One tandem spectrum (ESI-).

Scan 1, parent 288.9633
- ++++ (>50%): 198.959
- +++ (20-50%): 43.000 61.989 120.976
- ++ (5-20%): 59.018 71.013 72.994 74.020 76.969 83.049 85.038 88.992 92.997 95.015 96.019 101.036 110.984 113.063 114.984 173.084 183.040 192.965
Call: Small ions: 72.994 C2HO3-, 71.013 C3H3O2-. Elutes at 6.6 min.

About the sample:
Sample origin: Haliotis discus hannai
Mass spectrometer: ABI Sciex 5600 TripleTOF
Study design: Juvenile Pacific abalone were acclimated at 10 °C or 30 °C for 62 days, then exposed to acute 31 °C heat stress. Hepatopancreas metabolomes were compared before and after heat exposure to study metabolic adaptation to heat.
Sample metadata: acclimation: 30 °C for 62 days; treatment: 31 °C acute heat for 3 hours; method: negative ion mode, HILIC; material: hepatopancreas; heat exposure: group H exposure to 31°C for 3hours
Dataset: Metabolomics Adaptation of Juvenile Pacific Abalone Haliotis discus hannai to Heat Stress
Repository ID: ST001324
